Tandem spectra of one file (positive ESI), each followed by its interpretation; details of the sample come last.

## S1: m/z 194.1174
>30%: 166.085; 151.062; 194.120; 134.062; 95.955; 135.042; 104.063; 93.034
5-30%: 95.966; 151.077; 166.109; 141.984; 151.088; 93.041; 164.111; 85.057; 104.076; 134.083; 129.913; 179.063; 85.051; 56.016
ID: Neutral losses: C2H4 to 166.085. No formula scored well. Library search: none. Retention time: 827 s.

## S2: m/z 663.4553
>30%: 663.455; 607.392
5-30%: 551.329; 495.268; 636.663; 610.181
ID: Tentatively Tris(2,4-di-tert-butylphenyl)phosphate, CC(C)(C)c1ccc(OP(=O)(Oc2ccc(C(C)(C)C)cc2C(C)(C)C)Oc2ccc(C(C)(C)C)cc2C(C)(C)C)c(C(C)(C)C)c1 (C42H63O4P, [M+H]+). Class: Organic phosphoric acids and derivatives. (p = 0.59). Retention time: 1052 s.
Peak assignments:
  495.268 C30H40O4P+
  551.329 C34H48O4P+
  607.392 C38H56O4P+ (loss of C4H8)
  663.455 C42H64O4P+ (precursor)
Structure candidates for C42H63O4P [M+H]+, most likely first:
  Tris(2,4-di-tert-butylphenyl)phosphate, CC(C)(C)c1ccc(OP(=O)(Oc2ccc(C(C)(C)C)cc2C(C)(C)C)Oc2ccc(C(C)(C)C)cc2C(C)(C)C)c(C(C)(C)C)c1, p=0.59
  tris[3,5-di(butan-2-yl)phenyl] phosphate, CCC(C)c1cc(OP(=O)(Oc2cc(C(C)CC)cc(C(C)CC)c2)Oc2cc(C(C)CC)cc(C(C)CC)c2)cc(C(C)CC)c1, p=0.05
  CC(C)(C)c1cc(OP(=O)(Oc2ccc(C(C)(C)C)cc2C(C)(C)C)Oc2ccc(C(C)(C)C)cc2C(C)(C)C)cc(C(C)(C)C)c1, p=0.04
  none of these, p=0.32

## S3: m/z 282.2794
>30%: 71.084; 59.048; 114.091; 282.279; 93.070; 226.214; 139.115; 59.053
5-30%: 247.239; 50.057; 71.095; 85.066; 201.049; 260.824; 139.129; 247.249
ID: The ion is C18H36NO+. This scan alone may not settle the call. Retention time: 933 s.

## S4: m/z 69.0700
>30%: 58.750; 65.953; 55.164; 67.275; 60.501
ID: The ion is C5H9+. This scan alone may not settle the call. Much of the strong signal is not assigned to this ion. Retention time: 850 s.

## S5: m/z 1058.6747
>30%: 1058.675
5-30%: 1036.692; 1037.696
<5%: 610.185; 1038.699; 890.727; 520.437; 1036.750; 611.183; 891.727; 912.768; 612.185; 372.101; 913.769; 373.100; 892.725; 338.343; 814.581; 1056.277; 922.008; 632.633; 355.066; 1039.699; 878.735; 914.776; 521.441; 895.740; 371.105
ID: The ion is C53H93N7NaO13+. This ion alone may not settle the call. Retention time: 995 s.

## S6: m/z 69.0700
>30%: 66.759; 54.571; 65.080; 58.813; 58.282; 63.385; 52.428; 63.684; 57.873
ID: The ion is C5H9+. Possibly formed in the source. Much of the strong signal is not assigned to this ion. Retention time: 847 s.

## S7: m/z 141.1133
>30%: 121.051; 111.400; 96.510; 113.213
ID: The ion is C6H13N4+. This scan alone may not settle the call. Much of the strong signal is not assigned to this ion. Retention time: 889 s.

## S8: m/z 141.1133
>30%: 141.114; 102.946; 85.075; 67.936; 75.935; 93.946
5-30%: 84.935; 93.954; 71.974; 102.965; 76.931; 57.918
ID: Ion formula probably C6H13N4+. Much of the strong signal is not assigned to this ion. Retention time: 1094 s.

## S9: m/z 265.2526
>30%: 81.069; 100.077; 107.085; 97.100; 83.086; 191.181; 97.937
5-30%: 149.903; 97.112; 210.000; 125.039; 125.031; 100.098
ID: Likely formula C18H32O ([M+H]+, ion C18H33O+). Retention time: 924 s.

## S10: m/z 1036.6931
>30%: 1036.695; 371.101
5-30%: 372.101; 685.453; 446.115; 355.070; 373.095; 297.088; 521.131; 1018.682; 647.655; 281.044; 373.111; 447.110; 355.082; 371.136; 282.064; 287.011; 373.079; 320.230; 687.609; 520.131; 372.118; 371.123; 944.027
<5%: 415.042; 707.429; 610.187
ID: Ion formula probably C53H94N7O13+. Class: Peptidomimetics. (p = 0.66). Retention time: 998 s.
Peak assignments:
  281.044 C16H9O5+
  287.011 C4H7N4O11+
  647.655 C41H83N4O+
  1018.682 C53H92N7O12+ (loss of H2O)
  1036.695 C53H94N7O13+ (precursor)
Structure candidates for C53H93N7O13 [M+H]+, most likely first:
  Surfactin C, CC(C)CCCCCCCCCC1CC(O)=NC(CCC(=O)O)C(O)=NC(CC(C)C)C(O)=NC(CC(C)C)C(O)=NC(C(C)C)C(O)=NC(CC(=O)O)C(O)=NC(CC(C)C)C(O)=NC(CC(C)C)C(=O)O1, p=0.24
  none of these, p=0.76

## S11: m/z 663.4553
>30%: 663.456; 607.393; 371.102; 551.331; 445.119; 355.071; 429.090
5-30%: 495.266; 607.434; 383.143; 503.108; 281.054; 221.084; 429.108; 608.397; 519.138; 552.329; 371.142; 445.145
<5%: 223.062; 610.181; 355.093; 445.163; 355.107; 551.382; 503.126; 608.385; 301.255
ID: Likely formula C42H63O4P ([M+H]+, ion C42H64O4P+). Retention time: 1026 s.

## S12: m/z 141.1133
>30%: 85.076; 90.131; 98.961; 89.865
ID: Likely formula C6H12N4 ([M+H]+, ion C6H13N4+). Much of the strong signal is not assigned to this ion. Retention time: 916 s.

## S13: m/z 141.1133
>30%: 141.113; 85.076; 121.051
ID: Likely formula C6H12N4 ([M+H]+, ion C6H13N4+). This scan alone may not settle the call. (p = 0.90). Retention time: 913 s.
Peak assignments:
  85.076 C4H9N2+ (loss of C2H4N2)
  141.113 C6H13N4+ (precursor)
Structure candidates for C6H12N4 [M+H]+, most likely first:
  Methenamine, C1N2CN3CN1CN(C2)C3, p=0.29
  1,3,5,7-tetrazatricyclo[5.1.1.13,5]decane, C1N2CN1CN1CN(C1)C2, p=0.19
  none of these, p=0.52

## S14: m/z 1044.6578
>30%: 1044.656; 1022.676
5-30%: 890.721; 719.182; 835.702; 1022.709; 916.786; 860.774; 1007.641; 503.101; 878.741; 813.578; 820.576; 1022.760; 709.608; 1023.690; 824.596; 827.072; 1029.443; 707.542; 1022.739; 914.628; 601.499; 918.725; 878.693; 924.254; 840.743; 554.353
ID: Ion formula probably C52H91N7NaO13+. This ion alone may not settle the call. Retention time: 965 s.

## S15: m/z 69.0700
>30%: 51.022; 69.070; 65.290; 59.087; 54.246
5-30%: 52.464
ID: The ion is C5H9+. This scan alone may not settle the call. Much of the strong signal is not assigned to this ion. Retention time: 844 s.

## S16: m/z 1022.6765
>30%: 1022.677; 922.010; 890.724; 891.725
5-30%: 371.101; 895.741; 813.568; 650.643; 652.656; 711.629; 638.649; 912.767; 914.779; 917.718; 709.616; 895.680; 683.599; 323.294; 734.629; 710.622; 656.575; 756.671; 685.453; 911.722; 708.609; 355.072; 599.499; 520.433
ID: Ion formula probably C52H92N7O13+. This scan alone may not settle the call. (p = 0.78). Retention time: 965 s.
Peak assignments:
  638.649 C44H82N2+•
  1022.677 C52H92N7O13+ (precursor)

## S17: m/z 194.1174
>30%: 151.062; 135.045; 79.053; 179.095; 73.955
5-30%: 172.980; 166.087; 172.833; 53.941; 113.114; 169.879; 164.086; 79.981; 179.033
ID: Tentatively Ethyl 4-(dimethylamino)benzoate, CCOC(=O)c1ccc(N(C)C)cc1 (C11H15NO2, [M+H]+). (p = 0.57). Retention time: 886 s.
Peak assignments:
  79.053 C6H7+
  135.045 C8H7O2+ (loss of C3H9N)
  151.062 C8H9NO2+•
  166.087 C9H12NO2+ (loss of C2H4)
  179.095 C10H13NO2+•
Structure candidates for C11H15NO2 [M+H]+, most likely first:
  Ethyl 4-(dimethylamino)benzoate, CCOC(=O)c1ccc(N(C)C)cc1, p=0.57
  none of these, p=0.43

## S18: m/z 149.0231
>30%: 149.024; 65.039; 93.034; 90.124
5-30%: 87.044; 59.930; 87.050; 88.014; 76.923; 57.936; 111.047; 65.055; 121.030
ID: The ion is C8H5O3+. Retention time: 842 s.

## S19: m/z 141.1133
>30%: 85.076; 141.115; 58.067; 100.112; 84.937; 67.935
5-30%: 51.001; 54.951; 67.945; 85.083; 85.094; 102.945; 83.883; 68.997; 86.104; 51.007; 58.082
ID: No formula scored well. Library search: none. Retention time: 847 s.

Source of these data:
Species: Bacillus subtilis
MS platform: 6545 Q-TOF LC/MS
Preparation in this study: Culture extracts analysed by LC-MS/MS on an Agilent 6545 Q-TOF.
Strain: NCIB 3610
Title: Bacillus subtilis 3610 TTC induction preliminary results v1
